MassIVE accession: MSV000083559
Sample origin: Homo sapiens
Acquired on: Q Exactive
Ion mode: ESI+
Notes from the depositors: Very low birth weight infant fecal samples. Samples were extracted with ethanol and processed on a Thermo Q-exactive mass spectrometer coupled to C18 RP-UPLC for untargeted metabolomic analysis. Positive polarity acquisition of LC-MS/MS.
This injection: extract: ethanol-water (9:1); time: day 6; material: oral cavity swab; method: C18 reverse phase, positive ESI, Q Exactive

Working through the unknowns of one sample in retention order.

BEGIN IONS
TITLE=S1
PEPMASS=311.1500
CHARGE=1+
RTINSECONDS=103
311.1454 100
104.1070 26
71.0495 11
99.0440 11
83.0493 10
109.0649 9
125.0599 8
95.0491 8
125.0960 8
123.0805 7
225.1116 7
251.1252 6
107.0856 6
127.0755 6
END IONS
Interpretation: Fragments with one fitting formula: 127.0755 C7H11O2+, 125.0599 C7H9O2+, 109.0649 C7H9O+, 107.0856 C8H11+, 104.1070 C5H14NO+, 83.0493 C5H7O+, 71.0495 C4H7O+. Possible markers: 104.1070 (choline). Candidate ion formulas, none certain: C17H19N4O2+ (87% of fragment height).

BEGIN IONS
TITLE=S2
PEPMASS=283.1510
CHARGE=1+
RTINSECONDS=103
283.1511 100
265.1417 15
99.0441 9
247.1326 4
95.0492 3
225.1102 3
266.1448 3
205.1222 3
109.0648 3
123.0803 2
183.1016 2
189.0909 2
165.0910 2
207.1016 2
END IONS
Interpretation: Neutral losses: H2O to 265.1417. Candidate ion formulas, none certain: C13H24NaO5+ (86% of fragment height).

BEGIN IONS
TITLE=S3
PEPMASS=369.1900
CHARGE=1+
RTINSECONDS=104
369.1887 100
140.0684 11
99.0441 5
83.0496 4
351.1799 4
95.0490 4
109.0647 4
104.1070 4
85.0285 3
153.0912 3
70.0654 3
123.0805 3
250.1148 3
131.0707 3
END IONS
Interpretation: Neutral losses: H2O to 351.1799. Fragments with one fitting formula: 131.0707 C6H11O3+, 104.1070 C5H14NO+, 85.0285 C4H5O2+, 83.0496 C5H7O+, 70.0654 C4H8N+. Possible markers: 104.1070 (choline), 70.0654 (proline immonium). Candidate ion formulas, none certain: C13H30N4O6P+ (96% of fragment height).

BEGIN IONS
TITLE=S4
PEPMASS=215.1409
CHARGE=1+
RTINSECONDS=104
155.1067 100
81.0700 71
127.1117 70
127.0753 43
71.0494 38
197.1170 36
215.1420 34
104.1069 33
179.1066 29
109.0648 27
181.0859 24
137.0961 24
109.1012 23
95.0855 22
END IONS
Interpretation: Fragments with one fitting formula: 109.1012 C8H13+, 104.1069 C5H14NO+, 95.0855 C7H11+, 81.0700 C6H9+, 71.0494 C4H7O+. Possible markers: 104.1069 (choline).

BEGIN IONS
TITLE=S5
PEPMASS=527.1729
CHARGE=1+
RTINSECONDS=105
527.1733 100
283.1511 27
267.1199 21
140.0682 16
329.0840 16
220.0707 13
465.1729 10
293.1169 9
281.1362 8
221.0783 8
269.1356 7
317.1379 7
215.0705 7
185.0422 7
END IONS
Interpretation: Ion formula probably C22H32NaO13+. Estimated probability 0.67.
Fragment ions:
  m/z 185.0422 C6H10NaO5+
  m/z 215.0705 C13H11O3+
  m/z 220.0707 C10H13NaO4+•
  m/z 221.0783 C10H14NaO4+
  m/z 267.1199 C12H20NaO5+
  m/z 269.1356 C12H22NaO5+
  m/z 281.1362 C13H22NaO5+
  m/z 283.1511 C13H24NaO5+
  m/z 293.1169 C19H17O3+
  m/z 317.1379 C18H21O5+
  m/z 329.0840 C12H18NaO9+
  m/z 465.1729 C21H30NaO10+ loss of CH2O3
  m/z 527.1733 C22H32NaO13+ (precursor)

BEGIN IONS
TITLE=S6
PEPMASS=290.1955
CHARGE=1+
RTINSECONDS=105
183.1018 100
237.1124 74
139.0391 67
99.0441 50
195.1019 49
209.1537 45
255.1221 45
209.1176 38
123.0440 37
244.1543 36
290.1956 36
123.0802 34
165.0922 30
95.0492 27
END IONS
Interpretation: Ion formula probably C14H28NO5+. A better scan would help confirm this. Estimated probability 0.75.
Fragment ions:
  m/z 95.0492 C6H7O+
  m/z 99.0441 C5H7O2+
  m/z 123.0440 C7H7O2+
  m/z 139.0391 C7H7O3+
  m/z 195.1019 C11H15O3+ loss of C3H13NO2
  m/z 209.1176 C12H17O3+ loss of C2H11NO2
  m/z 209.1537 C13H21O2+ loss of CH7NO3
  m/z 244.1543 C12H22NO4+ loss of C2H6O
  m/z 290.1956 C14H28NO5+ (precursor)

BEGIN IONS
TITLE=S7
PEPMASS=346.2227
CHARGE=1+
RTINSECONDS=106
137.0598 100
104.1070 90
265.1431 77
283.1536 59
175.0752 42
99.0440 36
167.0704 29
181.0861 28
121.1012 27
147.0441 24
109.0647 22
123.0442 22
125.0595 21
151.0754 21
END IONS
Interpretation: Ion formula probably C17H32NO6+. Estimated probability 0.85.
Fragment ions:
  m/z 99.0440 C5H7O2+
  m/z 109.0647 C7H9O+
  m/z 123.0442 C7H7O2+
  m/z 125.0595 C7H9O2+
  m/z 137.0598 C8H9O2+
  m/z 147.0441 C9H7O2+
  m/z 151.0754 C9H11O2+
  m/z 167.0704 C9H11O3+
  m/z 175.0752 C11H11O2+
  m/z 181.0861 C10H13O3+
  m/z 265.1431 C15H21O4+ loss of C2H11NO2
  m/z 283.1536 C15H23O5+ loss of C2H9NO

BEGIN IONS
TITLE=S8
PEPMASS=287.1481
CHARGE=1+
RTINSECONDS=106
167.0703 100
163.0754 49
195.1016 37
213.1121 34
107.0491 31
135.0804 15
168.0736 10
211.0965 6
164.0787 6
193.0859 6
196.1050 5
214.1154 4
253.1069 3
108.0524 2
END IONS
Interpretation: C14H23O6+; most likely C14H22O6 as [M+H]+. No structure assigned. Estimated probability 0.86.
Ranked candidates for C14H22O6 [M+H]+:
  COc1cc(CCCO)cc(OC)c1OC(CO)CO (0.14)
  not listed (0.86)
Fragment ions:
  m/z 107.0491 C7H7O+
  m/z 167.0703 C9H11O3+
  m/z 193.0859 C11H13O3+ loss of C3H10O3
  m/z 195.1016 C11H15O3+ loss of C3H8O3
  m/z 211.0965 C11H15O4+ loss of C3H8O2
  m/z 213.1121 C11H17O4+ loss of C3H6O2

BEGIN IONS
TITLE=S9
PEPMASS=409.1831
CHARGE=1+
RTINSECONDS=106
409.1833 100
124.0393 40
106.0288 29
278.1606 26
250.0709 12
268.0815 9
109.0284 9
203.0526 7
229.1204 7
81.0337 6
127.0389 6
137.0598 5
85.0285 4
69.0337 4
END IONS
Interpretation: Ion formula probably C16H34KO9+. Another ion of the same compound would help confirm this. Some main peaks are unassigned, so the spectrum may be mixed.

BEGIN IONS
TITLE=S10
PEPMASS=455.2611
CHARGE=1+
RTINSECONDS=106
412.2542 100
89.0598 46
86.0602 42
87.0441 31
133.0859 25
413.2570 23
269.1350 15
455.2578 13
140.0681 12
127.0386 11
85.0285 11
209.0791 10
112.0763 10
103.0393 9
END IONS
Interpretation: Neutral losses: HNCO to 412.2542. Fragments with one fitting formula: 112.0763 C6H10NO+, 103.0393 C4H7O3+, 89.0598 C4H9O2+, 87.0441 C4H7O2+, 86.0602 C4H8NO+, 85.0285 C4H5O2+. Possible markers: 89.0598 (polyethylene glycol unit).

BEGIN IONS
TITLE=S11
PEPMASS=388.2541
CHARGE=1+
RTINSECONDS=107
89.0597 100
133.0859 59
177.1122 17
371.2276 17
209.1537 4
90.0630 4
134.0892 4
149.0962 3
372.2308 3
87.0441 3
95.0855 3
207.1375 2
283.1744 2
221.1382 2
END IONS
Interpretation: [M+NH4]+ of C16H34O9, probably Octaethylene glycol, OCCOCCOCCOCCOCCOCCOCCOCCO. Estimated probability 0.89.
Ranked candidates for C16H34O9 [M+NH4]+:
  Octaethylene glycol, OCCOCCOCCOCCOCCOCCOCCOCCO (0.89)
  not listed (0.11)
Fragment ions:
  m/z 89.0597 C4H9O2+ (*CCOCCO)
  m/z 177.1122 C8H17O4+ (*CCOCCOCCOCCO)
  m/z 371.2276 C16H35O9+ loss of NH3

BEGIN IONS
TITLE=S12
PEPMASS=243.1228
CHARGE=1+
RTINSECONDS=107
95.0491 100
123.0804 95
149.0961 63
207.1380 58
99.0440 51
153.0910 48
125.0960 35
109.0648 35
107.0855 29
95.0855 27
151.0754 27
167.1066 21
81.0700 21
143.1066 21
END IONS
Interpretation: C12H19O5+; most likely C12H18O5 as [M+H]+. No structure assigned. Estimated probability 0.87.
Fragment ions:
  m/z 81.0700 C6H9+
  m/z 95.0491 C6H7O+
  m/z 95.0855 C7H11+
  m/z 99.0440 C5H7O2+
  m/z 107.0855 C8H11+
  m/z 109.0648 C7H9O+
  m/z 143.1066 C8H15O2+
  m/z 149.0961 C10H13O+ loss of C2H6O4
  m/z 151.0754 C9H11O2+ loss of C3H8O3
  m/z 153.0910 C9H13O2+ loss of C3H6O3
  m/z 167.1066 C10H15O2+ loss of C2H4O3

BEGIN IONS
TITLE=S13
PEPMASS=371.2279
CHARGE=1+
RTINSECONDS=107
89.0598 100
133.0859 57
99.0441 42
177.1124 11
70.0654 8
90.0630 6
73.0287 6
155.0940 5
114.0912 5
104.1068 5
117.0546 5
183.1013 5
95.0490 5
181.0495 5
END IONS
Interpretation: [M+H]+ of C16H34O9, probably Octaethylene glycol, OCCOCCOCCOCCOCCOCCOCCOCCO. Estimated probability 0.72.
Ranked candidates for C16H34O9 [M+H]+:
  Octaethylene glycol, OCCOCCOCCOCCOCCOCCOCCOCCO (0.72)
  not listed (0.28)
Fragment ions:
  m/z 73.0287 C3H5O2+
  m/z 89.0598 C4H9O2+ (*CCOCCO)
  m/z 95.0490 C6H7O+
  m/z 99.0441 C5H7O2+
  m/z 117.0546 C5H9O3+
  m/z 177.1124 C8H17O4+ (*CCOCCOCCOCCO)
  m/z 181.0495 C9H9O4+
  m/z 183.1013 C10H15O3+

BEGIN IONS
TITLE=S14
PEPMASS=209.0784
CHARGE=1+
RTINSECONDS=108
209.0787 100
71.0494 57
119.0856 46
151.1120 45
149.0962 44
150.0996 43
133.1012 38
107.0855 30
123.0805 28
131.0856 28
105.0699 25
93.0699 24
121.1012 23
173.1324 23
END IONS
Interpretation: Fragments with one fitting formula: 107.0855 C8H11+, 93.0699 C7H9+, 71.0494 C4H7O+.

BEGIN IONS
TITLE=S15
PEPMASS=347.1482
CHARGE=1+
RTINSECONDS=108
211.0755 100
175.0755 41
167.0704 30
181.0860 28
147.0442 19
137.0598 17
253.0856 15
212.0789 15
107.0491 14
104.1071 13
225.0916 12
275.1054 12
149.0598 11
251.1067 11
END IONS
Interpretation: C19H23O6+; most likely C19H22O6 as [M+H]+. No structure assigned. Estimated probability 0.89.
Fragment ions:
  m/z 107.0491 C7H7O+
  m/z 137.0598 C8H9O2+
  m/z 147.0442 C9H7O2+
  m/z 149.0598 C9H9O2+
  m/z 167.0704 C9H11O3+
  m/z 175.0755 C11H11O2+
  m/z 181.0860 C10H13O3+
  m/z 211.0755 C14H11O2+
  m/z 225.0916 C15H13O2+
  m/z 251.1067 C17H15O2+ loss of C2H8O4
  m/z 253.0856 C16H13O3+ loss of C3H10O3
  m/z 275.1054 C19H15O2+ loss of H8O4

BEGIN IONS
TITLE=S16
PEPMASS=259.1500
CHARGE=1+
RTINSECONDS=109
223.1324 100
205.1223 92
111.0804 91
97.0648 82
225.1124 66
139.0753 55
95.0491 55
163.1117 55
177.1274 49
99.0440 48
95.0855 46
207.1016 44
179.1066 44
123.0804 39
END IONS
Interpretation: Fragments with one fitting formula: 95.0855 C7H11+.

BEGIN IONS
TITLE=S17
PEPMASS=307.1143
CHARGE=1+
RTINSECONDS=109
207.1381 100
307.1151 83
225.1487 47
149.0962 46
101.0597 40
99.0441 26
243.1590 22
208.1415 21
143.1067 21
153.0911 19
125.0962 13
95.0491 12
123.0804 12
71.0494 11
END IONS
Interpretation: C14H20NaO6+; most likely C14H20O6 as [M+Na]+. No structure assigned. Another ion of the same compound would help confirm this. Estimated probability 0.88.
Fragment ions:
  m/z 71.0494 C4H7O+
  m/z 95.0491 C6H7O+
  m/z 99.0441 C5H7O2+
  m/z 101.0597 C5H9O2+
  m/z 143.1067 C8H15O2+
  m/z 149.0962 C10H13O+
  m/z 153.0911 C9H13O2+
  m/z 307.1151 C14H20NaO6+ (precursor)

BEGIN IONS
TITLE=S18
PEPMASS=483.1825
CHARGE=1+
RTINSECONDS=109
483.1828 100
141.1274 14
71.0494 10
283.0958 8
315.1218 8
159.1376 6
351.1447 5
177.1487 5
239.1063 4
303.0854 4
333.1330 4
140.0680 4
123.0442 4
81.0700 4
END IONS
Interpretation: Tentatively CC(CCc1ccc(O)cc1)OC1OC(COC2OC(CO)C(O)C2O)C(O)C(O)C1O or a related isomer (C21H32O11, [M+Na]+). Another ion of the same compound would help confirm this. Estimated probability 0.59.
Fragment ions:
  m/z 71.0494 C4H7O+
  m/z 81.0700 C6H9+
  m/z 123.0442 C7H7O2+
  m/z 141.1274 C9H17O+
  m/z 159.1376 C9H19O2+
  m/z 177.1487 C9H21O3+
  m/z 239.1063 C16H15O2+
  m/z 303.0854 C14H16NaO6+
  m/z 333.1330 C18H21O6+
  m/z 351.1447 C18H23O7+
  m/z 483.1828 C21H32NaO11+ (precursor)

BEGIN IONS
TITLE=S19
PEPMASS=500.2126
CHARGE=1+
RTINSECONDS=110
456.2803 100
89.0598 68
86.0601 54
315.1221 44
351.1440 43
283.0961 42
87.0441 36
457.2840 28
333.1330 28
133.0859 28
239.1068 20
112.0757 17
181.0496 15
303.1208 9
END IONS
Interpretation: Composition C23H34NO11+; not identified further. Estimated probability 0.97.
Fragment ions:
  m/z 87.0441 C4H7O2+
  m/z 89.0598 C4H9O2+
  m/z 181.0496 C9H9O4+
  m/z 239.1068 C16H15O2+
  m/z 333.1330 C18H21O6+
  m/z 351.1440 C18H23O7+

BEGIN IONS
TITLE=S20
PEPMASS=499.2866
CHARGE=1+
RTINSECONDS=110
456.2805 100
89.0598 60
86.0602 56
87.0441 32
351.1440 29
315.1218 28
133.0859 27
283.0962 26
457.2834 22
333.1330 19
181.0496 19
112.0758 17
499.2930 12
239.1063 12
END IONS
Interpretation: Neutral losses: HNCO to 456.2805. Fragments with one fitting formula: 112.0758 C6H10NO+, 89.0598 C4H9O2+, 87.0441 C4H7O2+, 86.0602 C4H8NO+. Possible markers: 89.0598 (polyethylene glycol unit).

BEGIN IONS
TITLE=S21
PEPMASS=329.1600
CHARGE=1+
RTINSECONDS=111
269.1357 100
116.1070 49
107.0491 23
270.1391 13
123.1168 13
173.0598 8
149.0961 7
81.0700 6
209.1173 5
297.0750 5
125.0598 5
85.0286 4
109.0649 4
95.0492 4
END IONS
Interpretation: Ion formula probably C16H25O7+. A better scan would help confirm this. Some main peaks are unassigned, so the spectrum may be mixed.

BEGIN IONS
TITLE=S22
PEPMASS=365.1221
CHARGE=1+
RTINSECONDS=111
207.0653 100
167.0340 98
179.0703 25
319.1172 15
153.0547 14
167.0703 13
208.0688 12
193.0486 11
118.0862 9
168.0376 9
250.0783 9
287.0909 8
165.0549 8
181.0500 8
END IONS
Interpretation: Ion formula probably C18H21O8+. Estimated probability 0.63.
Fragment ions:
  m/z 153.0547 C8H9O3+
  m/z 165.0549 C9H9O3+
  m/z 167.0340 C8H7O4+
  m/z 167.0703 C9H11O3+
  m/z 179.0703 C10H11O3+
  m/z 181.0500 C9H9O4+
  m/z 193.0486 C10H9O4+
  m/z 207.0653 C11H11O4+
  m/z 287.0909 C16H15O5+ loss of C2H6O3
  m/z 319.1172 C17H19O6+ loss of CH2O2

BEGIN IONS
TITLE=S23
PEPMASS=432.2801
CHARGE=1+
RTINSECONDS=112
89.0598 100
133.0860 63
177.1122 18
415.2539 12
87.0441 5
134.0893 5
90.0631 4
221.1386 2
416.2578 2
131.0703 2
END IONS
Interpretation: [M+NH4]+ of C18H38O10, probably Nonaethylene glycol, OCCOCCOCCOCCOCCOCCOCCOCCOCCO. Estimated probability 0.88.
Ranked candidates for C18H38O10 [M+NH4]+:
  Nonaethylene glycol, OCCOCCOCCOCCOCCOCCOCCOCCOCCO (0.88)
  not listed (0.12)
Fragment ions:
  m/z 87.0441 C4H7O2+
  m/z 89.0598 C4H9O2+ (*CCOCCO)
  m/z 177.1122 C8H17O4+ (*CCOCCOCCOCCO)
  m/z 415.2539 C18H39O10+ loss of NH3

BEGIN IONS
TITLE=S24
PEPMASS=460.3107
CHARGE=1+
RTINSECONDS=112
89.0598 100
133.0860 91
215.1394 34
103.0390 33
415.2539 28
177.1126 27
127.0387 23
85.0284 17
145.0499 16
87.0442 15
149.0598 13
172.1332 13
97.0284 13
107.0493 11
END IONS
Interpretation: C20H46NO10+; most likely C20H42O10 as [M+NH4]+. No structure assigned. A better scan would help confirm this. Estimated probability 0.76.
Fragment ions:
  m/z 85.0284 C4H5O2+
  m/z 87.0442 C4H7O2+
  m/z 89.0598 C4H9O2+
  m/z 97.0284 C5H5O2+
  m/z 103.0390 C4H7O3+
  m/z 107.0493 C7H7O+
  m/z 127.0387 C6H7O3+
  m/z 145.0499 C6H9O4+
  m/z 149.0598 C9H9O2+
  m/z 172.1332 C9H18NO2+
  m/z 177.1126 C8H17O4+
  m/z 415.2539 C18H39O10+ loss of C2H7N

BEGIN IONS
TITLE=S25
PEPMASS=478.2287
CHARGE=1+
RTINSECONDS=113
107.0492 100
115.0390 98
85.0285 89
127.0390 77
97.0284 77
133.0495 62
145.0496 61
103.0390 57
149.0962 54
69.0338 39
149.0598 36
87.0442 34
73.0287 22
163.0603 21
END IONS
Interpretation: Tentatively CC(CCc1ccc(O)cc1)OC1OC(COC2OC(CO)C(O)C2O)C(O)C(O)C1O or a related isomer (C21H32O11, [M+NH4]+). Estimated probability 0.65.
Ranked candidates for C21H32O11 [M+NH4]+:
  CC(CCc1ccc(O)cc1)OC1OC(COC2OC(CO)C(O)C2O)C(O)C(O)C1O (0.09)
  CC(CCc1ccc(O)cc1)OC1OC(COC2OCC(O)C(O)C2O)C(O)C(O)C1O (0.06)
  not listed (0.85)
Fragment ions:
  m/z 69.0338 C4H5O+
  m/z 73.0287 C3H5O2+
  m/z 85.0285 C4H5O2+
  m/z 87.0442 C4H7O2+
  m/z 97.0284 C5H5O2+
  m/z 103.0390 C4H7O3+
  m/z 107.0492 C7H7O+
  m/z 115.0390 C5H7O3+
  m/z 127.0390 C6H7O3+
  m/z 133.0495 C5H9O4+
  m/z 145.0496 C6H9O4+
  m/z 149.0598 C9H9O2+
  m/z 149.0962 C10H13O+
  m/z 163.0603 C6H11O5+

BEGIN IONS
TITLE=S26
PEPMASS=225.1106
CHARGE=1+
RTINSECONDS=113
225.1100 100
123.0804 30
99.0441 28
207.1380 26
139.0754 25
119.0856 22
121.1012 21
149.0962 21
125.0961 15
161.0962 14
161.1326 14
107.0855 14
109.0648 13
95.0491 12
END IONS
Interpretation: Fragments with one fitting formula: 149.0962 C10H13O+, 119.0856 C9H11+, 107.0855 C8H11+.

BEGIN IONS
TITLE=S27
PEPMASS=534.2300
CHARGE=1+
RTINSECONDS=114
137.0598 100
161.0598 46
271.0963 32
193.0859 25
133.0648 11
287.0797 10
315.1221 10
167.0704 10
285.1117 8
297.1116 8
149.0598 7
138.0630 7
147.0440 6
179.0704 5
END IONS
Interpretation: C27H36NO10+; most likely C27H32O10 as [M+NH4]+. No structure assigned. Estimated probability 0.79.
Ranked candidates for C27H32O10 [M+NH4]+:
  COc1cc(C(O)C(CO)Oc2ccc(C(O)C(CO)c3ccc(O)c(OC)c3)cc2OC)ccc1O (0.18)
  not listed (0.82)
Fragment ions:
  m/z 133.0648 C9H9O+
  m/z 137.0598 C8H9O2+
  m/z 147.0440 C9H7O2+
  m/z 149.0598 C9H9O2+
  m/z 161.0598 C10H9O2+
  m/z 167.0704 C9H11O3+
  m/z 179.0704 C10H11O3+
  m/z 193.0859 C11H13O3+
  m/z 271.0963 C16H15O4+
  m/z 285.1117 C17H17O4+
  m/z 297.1116 C18H17O4+
  m/z 315.1221 C18H19O5+

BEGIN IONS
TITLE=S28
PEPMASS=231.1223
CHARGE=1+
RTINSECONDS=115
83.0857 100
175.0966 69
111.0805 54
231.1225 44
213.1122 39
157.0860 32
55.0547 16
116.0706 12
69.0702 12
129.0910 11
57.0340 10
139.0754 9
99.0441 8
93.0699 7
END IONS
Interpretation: C11H19O5+; most likely C11H18O5 as [M+H]+. No structure assigned. Estimated probability 0.89.
Ranked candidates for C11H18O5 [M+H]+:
  8-(oxiran-2-ylmethoxy)-8-oxooctanoic acid, O=C(O)CCCCCCC(=O)OCC1CO1 (0.28)
  not listed (0.72)
Fragment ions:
  m/z 55.0547 C4H7+
  m/z 57.0340 C3H5O+
  m/z 69.0702 C5H9+
  m/z 83.0857 C6H11+
  m/z 93.0699 C7H9+
  m/z 99.0441 C5H7O2+
  m/z 111.0805 C7H11O+
  m/z 129.0910 C7H13O2+
  m/z 139.0754 C8H11O2+ loss of C3H8O3
  m/z 157.0860 C8H13O3+ loss of C3H6O2
  m/z 175.0966 C8H15O4+ loss of C3H4O
  m/z 213.1122 C11H17O4+ loss of H2O
  m/z 231.1225 C11H19O5+ (precursor)

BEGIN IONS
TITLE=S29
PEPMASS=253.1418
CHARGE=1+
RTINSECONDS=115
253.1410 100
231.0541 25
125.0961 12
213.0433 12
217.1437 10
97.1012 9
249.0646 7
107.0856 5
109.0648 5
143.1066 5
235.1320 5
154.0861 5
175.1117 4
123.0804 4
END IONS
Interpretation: Neutral losses: H2O to 235.1320. Fragments with one fitting formula: 107.0856 C8H11+, 97.1012 C7H13+.
